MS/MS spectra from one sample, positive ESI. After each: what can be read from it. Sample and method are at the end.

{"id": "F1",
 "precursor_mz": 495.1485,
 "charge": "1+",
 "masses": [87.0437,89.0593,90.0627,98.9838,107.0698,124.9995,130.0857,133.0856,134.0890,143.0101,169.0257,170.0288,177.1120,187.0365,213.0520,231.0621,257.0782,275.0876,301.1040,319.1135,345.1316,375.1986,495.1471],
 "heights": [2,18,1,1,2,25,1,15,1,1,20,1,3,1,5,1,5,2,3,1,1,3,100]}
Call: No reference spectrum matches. Ranked ion formulas (unconfirmed): C17H28N4O11P+ 0.21. Fragments with one fitting formula: 133.0856 C6H13O3+, 107.0698 C4H11O3+, 89.0593 C4H9O2+, 87.0437 C4H7O2+. Often a marker: 133.0856 (polyethylene glycol unit), 89.0593 (polyethylene glycol unit); isomers are possible. Retention 2.9 min.

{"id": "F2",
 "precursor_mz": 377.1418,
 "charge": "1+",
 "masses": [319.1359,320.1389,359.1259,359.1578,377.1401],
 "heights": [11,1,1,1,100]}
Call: Best ion formula, uncertain: C14H26NaO10+. (p = 0.89). Retention 3.1 min.
Fragment ions: 319.1359 C12H24NaO8+ loss of C2H2O2; 377.1401 precursor

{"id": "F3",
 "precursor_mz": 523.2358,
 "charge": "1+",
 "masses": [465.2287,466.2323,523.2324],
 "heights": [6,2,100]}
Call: Best ion formula, uncertain: C21H40NaO13+. (p = 0.50). Retention 4.4 min.
Structure candidates for C21H40O13 [M+Na]+, most likely first: COC(=O)COCCOCCOCCOCCOCCOCCOCCOCCOCC(=O)O 46%; something else 54%
Fragment ions: 465.2287 C19H38NaO11+ loss of C2H2O2; 523.2324 precursor

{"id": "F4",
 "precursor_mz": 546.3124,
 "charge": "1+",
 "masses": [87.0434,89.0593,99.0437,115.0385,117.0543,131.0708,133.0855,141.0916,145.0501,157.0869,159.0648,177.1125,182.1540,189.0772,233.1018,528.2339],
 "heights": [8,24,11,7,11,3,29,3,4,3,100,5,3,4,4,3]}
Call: Ion C23H48NO13+, likely [M+NH4]+ of C23H44O13; structure open. This scan alone may not settle the call. (p = 0.86). Retention 4.9 min.
Fragment ions: 87.0434 C4H7O2+; 89.0593 C4H9O2+; 99.0437 C5H7O2+; 115.0385 C5H7O3+; 117.0543 C5H9O3+; 133.0855 C6H13O3+; 159.0648 C7H11O4+; 233.1018 C10H17O6+

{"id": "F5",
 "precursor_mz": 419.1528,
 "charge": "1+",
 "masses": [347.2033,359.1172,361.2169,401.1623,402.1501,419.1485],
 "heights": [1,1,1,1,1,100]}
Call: Best ion formula, uncertain: C16H28NaO11+. Another ion of the same compound would help confirm this. Retention 4.9 min.

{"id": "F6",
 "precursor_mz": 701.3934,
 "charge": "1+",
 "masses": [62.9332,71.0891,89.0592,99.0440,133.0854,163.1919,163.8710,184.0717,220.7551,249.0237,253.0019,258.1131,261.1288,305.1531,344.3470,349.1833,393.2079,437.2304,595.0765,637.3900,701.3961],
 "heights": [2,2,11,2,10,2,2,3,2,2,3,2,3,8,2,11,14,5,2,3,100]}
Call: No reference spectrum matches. Formula: undetermined. Fragments with one fitting formula: 133.0854 C6H13O3+, 99.0440 C5H7O2+, 89.0592 C4H9O2+. Often a marker: 133.0854 (polyethylene glycol unit), 89.0592 (polyethylene glycol unit); isomers are possible. Retention 5.0 min.

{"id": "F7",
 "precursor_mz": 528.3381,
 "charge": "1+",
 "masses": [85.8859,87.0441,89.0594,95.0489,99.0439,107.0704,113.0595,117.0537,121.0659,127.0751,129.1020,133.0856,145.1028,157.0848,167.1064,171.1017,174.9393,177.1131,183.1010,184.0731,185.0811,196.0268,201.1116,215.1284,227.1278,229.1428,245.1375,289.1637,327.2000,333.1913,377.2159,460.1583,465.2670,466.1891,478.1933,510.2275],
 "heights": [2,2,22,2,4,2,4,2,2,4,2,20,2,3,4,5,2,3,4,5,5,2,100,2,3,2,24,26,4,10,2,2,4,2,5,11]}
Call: Ion C24H50NO11+, likely [M+NH4]+ of C24H46O11; structure open. (p = 0.89). Retention 5.3 min.
Fragment ions: 89.0594 C4H9O2+; 99.0439 C5H7O2+; 133.0856 C6H13O3+; 167.1064 C10H15O2+; 171.1017 C9H15O3+; 183.1010 C10H15O3+; 185.0811 C9H13O4+; 201.1116 C10H17O4+; 245.1375 C12H21O5+; 289.1637 C14H25O6+; 327.2000 C14H31O8+

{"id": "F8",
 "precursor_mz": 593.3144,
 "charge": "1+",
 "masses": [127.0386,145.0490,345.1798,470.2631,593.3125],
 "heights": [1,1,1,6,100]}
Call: Ion formula C26H50NaO13+; adduct and structure open. Another ion of the same compound would help confirm this. Retention 5.5 min.

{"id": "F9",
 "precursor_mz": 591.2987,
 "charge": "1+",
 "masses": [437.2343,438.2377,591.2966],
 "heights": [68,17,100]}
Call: Ion C26H48NaO13+, likely [M+Na]+ of C26H48O13; structure open. Another ion of the same compound would help confirm this. (p = 0.73). Retention 5.7 min.
Fragment ions: 437.2343 C18H38NaO10+ loss of C8H10O3; 591.2966 precursor

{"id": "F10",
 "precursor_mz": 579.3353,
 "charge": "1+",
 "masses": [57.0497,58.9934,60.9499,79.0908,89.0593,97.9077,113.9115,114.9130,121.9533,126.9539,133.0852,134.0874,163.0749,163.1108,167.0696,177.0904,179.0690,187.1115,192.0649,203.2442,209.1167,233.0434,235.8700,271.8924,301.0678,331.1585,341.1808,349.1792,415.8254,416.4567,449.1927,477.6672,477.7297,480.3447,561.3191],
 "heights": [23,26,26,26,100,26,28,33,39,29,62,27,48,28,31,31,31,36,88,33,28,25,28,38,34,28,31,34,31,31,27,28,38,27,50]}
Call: Ion formula C26H52NaO12+; adduct and structure open. Another ion of the same compound would help confirm this. Retention 5.7 min.

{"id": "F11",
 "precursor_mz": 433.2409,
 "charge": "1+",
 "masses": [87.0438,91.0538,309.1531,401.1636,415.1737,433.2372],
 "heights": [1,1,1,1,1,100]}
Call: Ion C19H38NaO9+, likely [M+Na]+ of C19H38O9; structure open. Another ion of the same compound would help confirm this. (p = 0.80). Retention 6.0 min.
Fragment ions: 87.0438 C4H7O2+; 91.0538 C7H7+; 309.1531 C13H25O8+ loss of C6H13NaO; 433.2372 precursor

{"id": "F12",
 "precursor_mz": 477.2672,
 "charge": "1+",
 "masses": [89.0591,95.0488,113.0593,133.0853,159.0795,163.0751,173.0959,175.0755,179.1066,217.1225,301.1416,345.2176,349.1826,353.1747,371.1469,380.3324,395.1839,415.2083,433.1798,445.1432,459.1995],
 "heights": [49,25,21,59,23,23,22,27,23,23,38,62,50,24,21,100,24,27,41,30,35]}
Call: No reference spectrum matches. Formula: undetermined. Fragments with one fitting formula: 133.0853 C6H13O3+, 113.0593 C6H9O2+, 95.0488 C6H7O+, 89.0591 C4H9O2+. Often a marker: 133.0853 (polyethylene glycol unit), 89.0591 (polyethylene glycol unit); isomers are possible. Retention 6.1 min.

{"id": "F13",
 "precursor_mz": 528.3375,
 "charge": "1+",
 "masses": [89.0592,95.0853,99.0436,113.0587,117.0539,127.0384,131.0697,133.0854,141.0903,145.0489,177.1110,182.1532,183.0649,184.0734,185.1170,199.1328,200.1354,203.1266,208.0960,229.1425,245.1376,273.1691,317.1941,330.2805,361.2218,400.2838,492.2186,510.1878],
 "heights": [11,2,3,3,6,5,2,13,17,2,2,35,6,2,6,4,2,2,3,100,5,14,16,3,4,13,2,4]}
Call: Best ion formula, uncertain: C24H50NO11+. (p = 0.81). Retention 6.4 min.
Fragment ions: 89.0592 C4H9O2+; 117.0539 C5H9O3+; 127.0384 C6H7O3+; 133.0854 C6H13O3+; 141.0903 C8H13O2+; 182.1532 C11H20NO+; 183.0649 C9H11O4+; 185.1170 C10H17O3+; 229.1425 C12H21O4+; 245.1376 C12H21O5+; 273.1691 C14H25O5+

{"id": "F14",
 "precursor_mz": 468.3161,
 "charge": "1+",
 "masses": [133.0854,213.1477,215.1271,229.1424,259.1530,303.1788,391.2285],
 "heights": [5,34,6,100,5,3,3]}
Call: Best ion formula, uncertain: C22H46NO9+. Another ion of the same compound would help confirm this. (p = 0.56). Retention 6.9 min.
Fragment ions: 133.0854 C6H13O3+; 213.1477 C12H21O3+; 215.1271 C11H19O4+; 229.1424 C12H21O4+

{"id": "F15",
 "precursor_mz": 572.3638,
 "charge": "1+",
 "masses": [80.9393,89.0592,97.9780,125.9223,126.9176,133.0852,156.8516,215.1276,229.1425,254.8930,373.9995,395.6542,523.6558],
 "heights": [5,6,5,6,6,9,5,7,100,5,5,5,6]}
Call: Best ion formula, uncertain: C26H54NO12+. Another ion of the same compound would help confirm this. (p = 0.76). Retention 7.1 min.
Fragment ions: 89.0592 C4H9O2+; 133.0852 C6H13O3+; 215.1276 C11H19O4+; 229.1425 C12H21O4+

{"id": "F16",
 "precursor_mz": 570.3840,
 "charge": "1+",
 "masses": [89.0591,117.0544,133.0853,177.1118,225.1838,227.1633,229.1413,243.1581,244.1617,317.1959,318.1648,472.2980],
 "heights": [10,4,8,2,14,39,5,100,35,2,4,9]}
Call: Best ion formula, uncertain: C27H56NO11+. Another ion of the same compound would help confirm this. (p = 0.53). Retention 7.7 min.
Fragment ions: 89.0591 C4H9O2+; 117.0544 C5H9O3+; 133.0853 C6H13O3+; 225.1838 C14H25O2+; 227.1633 C13H23O3+; 243.1581 C13H23O4+

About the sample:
Source given for the study: environmental samples
Instrument: LTQ Orbitrap Elite
Preparation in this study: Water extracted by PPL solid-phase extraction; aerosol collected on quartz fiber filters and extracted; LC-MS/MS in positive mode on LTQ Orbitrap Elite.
Sample: method: LC-MS/MS positive mode, LTQ Orbitrap Elite; site: Imperial Beach; latitude and longitude as deposited: 32.58 N, 117.14 W; material: seawater or river water; setting: pier ocean water; extract: PPL solid-phase extraction
Data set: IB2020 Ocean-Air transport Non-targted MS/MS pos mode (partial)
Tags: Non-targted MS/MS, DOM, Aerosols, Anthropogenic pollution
